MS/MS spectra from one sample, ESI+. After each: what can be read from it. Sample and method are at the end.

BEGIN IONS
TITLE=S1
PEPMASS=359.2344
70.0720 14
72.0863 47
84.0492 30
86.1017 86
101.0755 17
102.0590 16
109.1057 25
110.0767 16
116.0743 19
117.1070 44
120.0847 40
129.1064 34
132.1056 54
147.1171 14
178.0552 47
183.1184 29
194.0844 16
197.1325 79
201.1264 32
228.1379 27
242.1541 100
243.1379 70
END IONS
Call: Ion formula probably C16H31N4O5+. This scan alone may not settle the call. Much of the strong signal is not assigned to this ion. RT = 3.1 min

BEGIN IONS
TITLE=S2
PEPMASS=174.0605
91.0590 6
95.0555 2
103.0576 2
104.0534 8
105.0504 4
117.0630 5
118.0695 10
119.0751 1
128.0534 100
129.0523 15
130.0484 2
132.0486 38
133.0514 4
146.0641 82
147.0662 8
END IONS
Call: Ion formula probably C7H12NO2S+. RT = 3.1 min.
Peaks: 91.0590 C4H11S+ (loss of C3HNO2); 104.0534 C4H10NS+ (loss of C3H2O2); 118.0695 C5H12NS+ (loss of C2O2); 128.0534 C6H10NS+ (loss of CH2O2); 132.0486 C5H10NOS+ (loss of C2H2O); 146.0641 C6H12NOS+ (loss of CO)
Candidates for C7H13NO3S [M+H-H2O]+, with the chance of each: N-acetyl-dl-methionine, CSCCC(NC(C)=O)C(=O)O: 0.21; none of these: 0.79

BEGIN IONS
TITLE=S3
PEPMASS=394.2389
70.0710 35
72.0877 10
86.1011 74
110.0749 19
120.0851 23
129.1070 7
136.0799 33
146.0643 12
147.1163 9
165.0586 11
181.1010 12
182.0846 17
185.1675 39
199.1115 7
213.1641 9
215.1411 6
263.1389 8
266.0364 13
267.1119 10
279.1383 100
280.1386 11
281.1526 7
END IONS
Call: Ion formula probably C20H32N3O5+. This scan alone may not settle the call. Much of the strong signal is not assigned to this ion. RT = 3.1 min

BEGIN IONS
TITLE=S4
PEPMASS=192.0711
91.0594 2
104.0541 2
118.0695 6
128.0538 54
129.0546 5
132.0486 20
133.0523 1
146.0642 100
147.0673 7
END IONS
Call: [M+H]+ of C7H13NO3S; best candidate, uncertain: N-acetyl-dl-methionine, CSCCC(NC(C)=O)C(=O)O. RT = 3.1 min.
Peaks: 118.0695 C5H12NS+ (loss of C2H2O3); 128.0538 C6H10NS+ (loss of CH2O2 + H2O); 132.0486 C5H10NOS+ (loss of C2H4O2); 146.0642 C6H12NOS+ (loss of CH2O2)
Candidates for C7H13NO3S [M+H]+, with the chance of each: N-acetyl-dl-methionine, CSCCC(NC(C)=O)C(=O)O: 0.52; CC(=O)CNC(CCS)C(=O)O: 0.05; none of these: 0.43

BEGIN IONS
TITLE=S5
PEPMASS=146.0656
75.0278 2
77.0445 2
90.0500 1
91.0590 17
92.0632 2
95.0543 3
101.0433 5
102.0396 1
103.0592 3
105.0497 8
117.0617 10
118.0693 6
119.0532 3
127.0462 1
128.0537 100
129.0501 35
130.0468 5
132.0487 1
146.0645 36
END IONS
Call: Ion formula probably C6H12NOS+. Possibly formed in the source. RT = 3.1 min.
Peaks: 91.0590 C4H11S+ (loss of C2HNO); 101.0433 C5H9S+ (loss of CH3NO); 118.0693 C5H12NS+ (loss of CO); 128.0537 C6H10NS+ (loss of H2O); 146.0645 C6H12NOS+ (precursor)

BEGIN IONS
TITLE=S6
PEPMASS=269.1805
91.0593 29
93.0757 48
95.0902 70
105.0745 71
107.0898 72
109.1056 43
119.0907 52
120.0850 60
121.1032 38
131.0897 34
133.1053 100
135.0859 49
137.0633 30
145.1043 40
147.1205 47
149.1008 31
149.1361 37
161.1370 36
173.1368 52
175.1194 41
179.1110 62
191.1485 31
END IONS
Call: Formula: undetermined. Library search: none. RT = 3.2 min

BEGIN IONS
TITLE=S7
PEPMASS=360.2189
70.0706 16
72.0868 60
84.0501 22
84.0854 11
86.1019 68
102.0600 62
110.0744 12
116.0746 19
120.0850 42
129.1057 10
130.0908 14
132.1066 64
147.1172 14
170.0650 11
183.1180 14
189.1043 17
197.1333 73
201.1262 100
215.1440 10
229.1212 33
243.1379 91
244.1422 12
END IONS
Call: Likely formula C16H29N3O6 ([M+H]+, ion C16H30N3O6+). RT = 3.2 min

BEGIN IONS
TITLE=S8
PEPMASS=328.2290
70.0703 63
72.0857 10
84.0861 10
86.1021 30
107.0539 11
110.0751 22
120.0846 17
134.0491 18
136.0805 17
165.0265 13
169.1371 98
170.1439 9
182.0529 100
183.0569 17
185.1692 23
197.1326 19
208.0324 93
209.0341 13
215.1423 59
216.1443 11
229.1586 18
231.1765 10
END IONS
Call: Ion formula probably C21H30NO2+. This spectrum alone may not be enough to confirm it. Much of the strong signal is not assigned to this ion. RT = 3.2 min

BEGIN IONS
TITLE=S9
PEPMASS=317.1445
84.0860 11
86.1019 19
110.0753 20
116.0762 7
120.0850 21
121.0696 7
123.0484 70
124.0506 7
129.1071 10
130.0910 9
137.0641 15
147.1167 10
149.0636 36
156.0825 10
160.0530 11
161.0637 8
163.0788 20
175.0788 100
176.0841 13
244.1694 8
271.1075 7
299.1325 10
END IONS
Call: Formula: undetermined. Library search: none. RT = 3.2 min

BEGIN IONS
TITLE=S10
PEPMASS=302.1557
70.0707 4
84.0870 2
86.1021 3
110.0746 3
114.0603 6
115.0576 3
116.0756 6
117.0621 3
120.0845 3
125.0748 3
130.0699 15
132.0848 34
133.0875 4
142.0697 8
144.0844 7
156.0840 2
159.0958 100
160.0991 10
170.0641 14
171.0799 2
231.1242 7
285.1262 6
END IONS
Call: Candidate ion formulas, none certain: C13H24N3O3S+, score 0.86. Top candidate: [M+H]+ of C13H23N3O3S. If C13H24N3O3S+: fragments: 285.1262 C13H21N2O3S+, 170.0641 C8H12NOS+, 159.0958 C7H15N2S+, 144.0844 C7H14NS+, 142.0697 C7H12NS+, 132.0848 C6H14NS+, 130.0699 C6H12NS+. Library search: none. RT = 3.2 min

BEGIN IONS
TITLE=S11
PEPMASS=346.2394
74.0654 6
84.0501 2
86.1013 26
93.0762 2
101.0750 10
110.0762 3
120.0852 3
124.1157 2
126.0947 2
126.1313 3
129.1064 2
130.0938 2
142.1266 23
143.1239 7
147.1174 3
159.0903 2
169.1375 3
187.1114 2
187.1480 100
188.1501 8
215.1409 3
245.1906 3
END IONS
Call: Ion formula probably C21H32NO3+. This scan alone may not settle the call. RT = 3.3 min.
Peaks: 187.1480 C14H19+

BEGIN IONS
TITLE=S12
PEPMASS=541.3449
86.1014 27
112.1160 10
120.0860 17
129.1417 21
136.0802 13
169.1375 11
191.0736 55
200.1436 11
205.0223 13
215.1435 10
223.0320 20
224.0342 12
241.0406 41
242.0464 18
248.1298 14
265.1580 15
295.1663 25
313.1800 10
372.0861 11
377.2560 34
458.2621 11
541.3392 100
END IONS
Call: Ion formula probably C30H45N4O5+. RT = 3.3 min.
Peaks: 200.1436 C14H18N+; 215.1435 C15H19O+; 248.1298 C14H18NO3+; 295.1663 C15H23N2O4+; 377.2560 C20H33N4O3+; 541.3392 C30H45N4O5+ (precursor)

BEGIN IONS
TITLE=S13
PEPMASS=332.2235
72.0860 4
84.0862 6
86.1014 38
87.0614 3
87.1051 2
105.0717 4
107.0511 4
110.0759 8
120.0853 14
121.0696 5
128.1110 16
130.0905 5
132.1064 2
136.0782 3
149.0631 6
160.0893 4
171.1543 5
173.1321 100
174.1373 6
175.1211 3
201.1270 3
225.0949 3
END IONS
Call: Ion formula probably C15H30N3O5+. RT = 3.3 min.
Peaks: 173.1321 C13H17+
Candidates for C15H29N3O5 [M+H]+, with the chance of each: Ser-Leu-Leu, CC(C)CC(NC(=O)C(CC(C)C)NC(=O)C(N)CO)C(=O)O: 0.15; Ser-Ile-Ile, CCC(C)C(NC(=O)C(NC(=O)C(N)CO)C(C)CC)C(=O)O: 0.04; Thr-Val-Leu, CC(C)CC(NC(=O)C(NC(=O)C(N)C(C)O)C(C)C)C(=O)O: 0.04; Ser-Ile-Leu, CCC(C)C(NC(=O)C(N)CO)C(=O)NC(CC(C)C)C(=O)O: 0.04; Ser-Leu-Ile, CCC(C)C(NC(=O)C(CC(C)C)NC(=O)C(N)CO)C(=O)O: 0.03; none of these: 0.70

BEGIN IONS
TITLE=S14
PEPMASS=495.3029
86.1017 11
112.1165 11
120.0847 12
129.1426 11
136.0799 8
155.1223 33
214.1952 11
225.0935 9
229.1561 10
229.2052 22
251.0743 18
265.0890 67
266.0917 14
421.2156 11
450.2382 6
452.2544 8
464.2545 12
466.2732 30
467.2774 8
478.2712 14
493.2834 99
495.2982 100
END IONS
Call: Ion formula probably C28H39N4O4+. This scan alone may not settle the call. RT = 3.4 min.
Peaks: 225.0935 C15H13O2+; 229.1561 C11H21N2O3+; 265.0890 C17H13O3+; 421.2156 C25H29N2O4+ (loss of C3H10N2); 450.2382 C26H32N3O4+ (loss of C2H7N); 452.2544 C26H34N3O4+ (loss of C2H5N); 464.2545 C27H34N3O4+ (loss of CH5N); 466.2732 C27H36N3O4+ (loss of CH3N); 478.2712 C28H36N3O4+ (loss of NH3); 495.2982 C28H39N4O4+ (precursor)

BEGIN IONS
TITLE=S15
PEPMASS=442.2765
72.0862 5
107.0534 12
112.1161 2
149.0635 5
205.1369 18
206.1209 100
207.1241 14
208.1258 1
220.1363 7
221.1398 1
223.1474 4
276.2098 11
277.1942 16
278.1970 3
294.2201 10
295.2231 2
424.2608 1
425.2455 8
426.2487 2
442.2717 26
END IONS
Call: Ion formula probably C25H36N3O4+. This scan alone may not settle the call. Much of the strong signal is not assigned to this ion. RT = 3.4 min

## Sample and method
Acquired on: impact
Sample metadata: run type: pooled QC; method: LC-MS C18 positive ESI, maXis Impact
